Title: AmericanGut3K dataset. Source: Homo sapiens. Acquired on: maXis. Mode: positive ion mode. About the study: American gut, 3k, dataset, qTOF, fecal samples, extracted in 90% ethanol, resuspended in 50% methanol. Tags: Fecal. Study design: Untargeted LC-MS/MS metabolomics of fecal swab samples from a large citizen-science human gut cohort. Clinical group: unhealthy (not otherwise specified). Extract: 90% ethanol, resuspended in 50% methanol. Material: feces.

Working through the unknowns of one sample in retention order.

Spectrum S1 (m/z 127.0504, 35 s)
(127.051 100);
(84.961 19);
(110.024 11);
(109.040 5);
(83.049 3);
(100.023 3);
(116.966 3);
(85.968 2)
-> The ion is C5H7N2O2+. A better scan would help confirm this.

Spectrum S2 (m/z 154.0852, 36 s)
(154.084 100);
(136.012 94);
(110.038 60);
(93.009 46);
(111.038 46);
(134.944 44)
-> Best ion formula, uncertain: C8H12NO2+. Another ion of the same compound would help confirm this.

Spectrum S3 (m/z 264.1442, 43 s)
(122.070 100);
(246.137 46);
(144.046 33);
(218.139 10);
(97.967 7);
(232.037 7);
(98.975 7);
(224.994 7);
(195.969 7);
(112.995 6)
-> The ion is C11H22NO6+. A better scan would help confirm this. Some main peaks are unassigned, so the spectrum may be mixed.

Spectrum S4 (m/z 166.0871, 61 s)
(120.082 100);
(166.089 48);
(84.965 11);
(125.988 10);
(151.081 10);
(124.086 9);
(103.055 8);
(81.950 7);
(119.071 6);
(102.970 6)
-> Likely formula C9H11NO2 ([M+H]+, ion C9H12NO2+).
Fragment ions: m/z 103.055 C8H7+ loss of CH5NO2 | m/z 120.082 C8H10N+ loss of CH2O2 | m/z 166.089 C9H12NO2+ (precursor)
Possible structures (probability): Phenylalanine, NC(Cc1ccccc1)C(=O)O as [M+H]+, p=9% | Cinnamic acid, O=C(O)C=Cc1ccccc1 as [M+NH4]+, p=5% | none of these, p=86%

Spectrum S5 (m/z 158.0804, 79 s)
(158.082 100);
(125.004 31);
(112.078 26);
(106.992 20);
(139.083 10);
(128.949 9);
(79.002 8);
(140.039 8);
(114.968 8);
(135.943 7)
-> The ion is C7H12NO3+. A better scan would help confirm this.

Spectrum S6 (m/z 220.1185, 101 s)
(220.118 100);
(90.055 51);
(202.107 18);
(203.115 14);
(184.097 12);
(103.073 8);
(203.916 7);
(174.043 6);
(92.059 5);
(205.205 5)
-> Likely pantothenic acid, CC(C)(CO)C(O)C(=O)NCCC(=O)O (C9H17NO5, [M+H]+). A better scan would help confirm this.
Fragment ions: m/z 90.055 C3H8NO2+ loss of C6H10O3 | m/z 184.097 C9H14NO3+ loss of 2 H2O | m/z 202.107 C9H16NO4+ loss of H2O | m/z 220.118 C9H18NO5+ (precursor)
Possible structures for C9H17NO5 [M+H]+ (probability): pantothenic acid, CC(C)(CO)C(O)C(=O)NCCC(=O)O, p=87% | none of these, p=13%

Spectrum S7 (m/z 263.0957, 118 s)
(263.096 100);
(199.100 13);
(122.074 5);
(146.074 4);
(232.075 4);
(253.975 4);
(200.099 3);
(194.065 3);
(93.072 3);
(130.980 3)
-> Best ion formula, uncertain: C12H15N4OS+.

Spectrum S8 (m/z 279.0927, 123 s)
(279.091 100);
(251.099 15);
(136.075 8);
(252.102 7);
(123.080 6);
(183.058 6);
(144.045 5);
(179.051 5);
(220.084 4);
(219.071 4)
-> Losses from the precursor: CO to 251.099, C2H4O2 to 219.071.

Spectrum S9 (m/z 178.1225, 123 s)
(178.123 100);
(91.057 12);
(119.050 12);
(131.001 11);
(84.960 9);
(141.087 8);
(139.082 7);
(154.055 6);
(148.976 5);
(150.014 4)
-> Best ion formula, uncertain: C11H16NO+.

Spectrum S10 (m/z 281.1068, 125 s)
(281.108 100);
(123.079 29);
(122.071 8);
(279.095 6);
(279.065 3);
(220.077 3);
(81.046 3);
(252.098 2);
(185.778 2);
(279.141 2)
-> Likely Cc1ncc(Cn2c(C)c(CCO)sc2=O)c(N)n1 (C12H16N4O2S, [M+H]+).
Fragment ions: m/z 81.046 C4H5N2+ | m/z 122.071 C6H8N3+ (piece *Cc1cnc(C)nc1N) | m/z 123.079 C6H9N3+• | m/z 281.108 C12H17N4O2S+ (precursor)
Possible structures for C12H16N4O2S [M+H]+ (probability): Cc1ncc(Cn2c(C)c(CCO)sc2=O)c(N)n1, p=70% | none of these, p=30%

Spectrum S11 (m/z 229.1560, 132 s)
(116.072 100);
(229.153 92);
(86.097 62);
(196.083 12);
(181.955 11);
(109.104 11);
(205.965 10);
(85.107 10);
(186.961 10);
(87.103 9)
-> Small ions: 86.097 C5H12N+. Commonly read as 86.097 (leucine or isoleucine immonium), though other structures fit.

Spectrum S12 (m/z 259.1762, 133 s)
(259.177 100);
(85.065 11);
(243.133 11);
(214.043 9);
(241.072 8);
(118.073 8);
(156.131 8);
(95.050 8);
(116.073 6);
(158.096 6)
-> The ion is C11H23N4O3+. A better scan would help confirm this.

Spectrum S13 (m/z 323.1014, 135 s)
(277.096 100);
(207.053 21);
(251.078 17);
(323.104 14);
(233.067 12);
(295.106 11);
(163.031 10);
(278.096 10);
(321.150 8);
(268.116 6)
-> [M+H]+ of C11H19N2O7P; best candidate, uncertain: CC(C)(C)c1onc(OCP(=O)(O)O)c1CC(N)C(=O)O. A better scan would help confirm this.
Fragment ions: m/z 207.053 C6H12N2O4P+ loss of C5H8O3 | m/z 251.078 C8H16N2O5P+ loss of C3H4O2 | m/z 277.096 C10H18N2O5P+ loss of CH2O2 | m/z 295.106 C10H20N2O6P+ loss of CO | m/z 323.104 C11H20N2O7P+ (precursor)
Possible structures for C11H19N2O7P [M+H]+ (probability): CC(C)(C)c1onc(OCP(=O)(O)O)c1CC(N)C(=O)O, p=64% | none of these, p=36%

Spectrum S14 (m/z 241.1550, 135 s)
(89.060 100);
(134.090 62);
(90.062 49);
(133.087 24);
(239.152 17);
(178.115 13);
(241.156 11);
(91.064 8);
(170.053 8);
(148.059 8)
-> Small ions: 133.087 C6H13O3+, 89.060 C4H9O2+. Commonly read as 133.087 (polyethylene glycol unit), 89.060 (polyethylene glycol unit), though other structures fit.

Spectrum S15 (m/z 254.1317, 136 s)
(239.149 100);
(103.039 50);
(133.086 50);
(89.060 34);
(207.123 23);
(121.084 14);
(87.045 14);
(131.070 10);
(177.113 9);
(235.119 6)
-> No annotation.

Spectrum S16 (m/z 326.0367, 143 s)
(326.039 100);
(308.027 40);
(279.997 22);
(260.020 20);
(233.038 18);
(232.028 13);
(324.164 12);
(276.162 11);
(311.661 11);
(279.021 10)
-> Best ion formula, uncertain: C11H12N5O3S2+. A better scan would help confirm this.

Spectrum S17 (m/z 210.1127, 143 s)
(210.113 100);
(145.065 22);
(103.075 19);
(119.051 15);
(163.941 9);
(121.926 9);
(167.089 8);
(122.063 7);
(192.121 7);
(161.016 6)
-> The ion is C11H16NO3+.

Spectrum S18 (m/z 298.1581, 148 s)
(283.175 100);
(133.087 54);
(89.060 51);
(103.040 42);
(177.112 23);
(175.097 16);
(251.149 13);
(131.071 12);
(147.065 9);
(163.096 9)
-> Small ions: 89.060 C4H9O2+. Commonly read as 89.060 (polyethylene glycol unit), though other structures fit.

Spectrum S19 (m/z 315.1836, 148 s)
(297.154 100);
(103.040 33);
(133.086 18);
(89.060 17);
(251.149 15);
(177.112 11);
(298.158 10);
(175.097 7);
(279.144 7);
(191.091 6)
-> Likely magnesium adduct ion: MgC15H31O3S+.

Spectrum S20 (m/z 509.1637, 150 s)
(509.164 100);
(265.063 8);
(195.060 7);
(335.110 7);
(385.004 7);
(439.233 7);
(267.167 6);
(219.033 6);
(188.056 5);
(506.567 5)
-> Best ion formula, uncertain: C22H30NaO12+. A better scan would help confirm this.

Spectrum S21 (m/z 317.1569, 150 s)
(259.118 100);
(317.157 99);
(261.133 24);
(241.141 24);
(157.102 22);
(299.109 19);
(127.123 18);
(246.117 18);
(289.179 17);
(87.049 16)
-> Best ion formula, uncertain: C13H26NaO7+. Another ion of the same compound would help confirm this.

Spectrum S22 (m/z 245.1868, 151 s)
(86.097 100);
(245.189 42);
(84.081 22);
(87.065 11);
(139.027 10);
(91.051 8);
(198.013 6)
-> Likely formula C12H24N2O3 ([M+H]+, ion C12H25N2O3+). Class: Carboxylic acids and derivatives. A better scan would help confirm this.
Fragment ions: m/z 84.081 C5H10N+ loss of C7H15NO3 | m/z 86.097 C5H12N+ loss of C7H13NO3 | m/z 91.051 C2H7N2O2+ loss of C10H18O | m/z 245.189 C12H25N2O3+ (precursor)
Possible structures for C12H24N2O3 [M+H]+ (probability): Leucylleucine, CC(C)CC(N)C(=O)NC(CC(C)C)C(=O)O, p=8% | H-Leu-Ile-OH, CCC(C)C(NC(=O)C(N)CC(C)C)C(=O)O, p=5% | none of these, p=87%

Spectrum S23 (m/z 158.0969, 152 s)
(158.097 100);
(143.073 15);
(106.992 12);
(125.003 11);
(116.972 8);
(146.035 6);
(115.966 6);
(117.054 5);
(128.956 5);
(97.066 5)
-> The ion is C11H12N+. A better scan would help confirm this.

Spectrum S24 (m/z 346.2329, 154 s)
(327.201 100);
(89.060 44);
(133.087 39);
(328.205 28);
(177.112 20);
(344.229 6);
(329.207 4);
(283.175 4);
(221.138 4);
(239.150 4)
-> Small ions: 133.087 C6H13O3+, 89.060 C4H9O2+. Commonly read as 133.087 (polyethylene glycol unit), 89.060 (polyethylene glycol unit), though other structures fit.

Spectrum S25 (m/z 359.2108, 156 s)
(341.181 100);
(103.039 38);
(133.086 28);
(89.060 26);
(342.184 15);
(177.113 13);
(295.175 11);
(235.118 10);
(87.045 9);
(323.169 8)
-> Likely magnesium adduct ion: MgC17H35O4S+.

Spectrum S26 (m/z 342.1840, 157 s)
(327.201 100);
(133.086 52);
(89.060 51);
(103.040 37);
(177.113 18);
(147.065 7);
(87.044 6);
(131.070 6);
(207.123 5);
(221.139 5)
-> Likely magnesium adduct ion: MgC18H28N3S+.

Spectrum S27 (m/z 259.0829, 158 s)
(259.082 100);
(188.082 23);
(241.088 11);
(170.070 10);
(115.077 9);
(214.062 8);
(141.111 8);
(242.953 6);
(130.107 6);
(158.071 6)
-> Losses from the precursor: CH3NO to 214.062. Small ions: 158.071 C9H8N3+, 115.077 C6H11O2+.

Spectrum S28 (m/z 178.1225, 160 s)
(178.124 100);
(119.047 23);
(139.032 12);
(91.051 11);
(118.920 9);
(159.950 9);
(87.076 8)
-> The ion is C11H16NO+.

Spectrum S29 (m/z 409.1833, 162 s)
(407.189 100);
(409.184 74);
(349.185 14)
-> Best ion formula, uncertain: C16H34KO9+. Another ion of the same compound would help confirm this.

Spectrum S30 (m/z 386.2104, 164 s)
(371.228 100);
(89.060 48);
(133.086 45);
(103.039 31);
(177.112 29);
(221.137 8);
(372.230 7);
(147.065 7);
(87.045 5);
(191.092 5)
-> Likely magnesium adduct ion: MgC13H34N2O9+. A better scan would help confirm this.
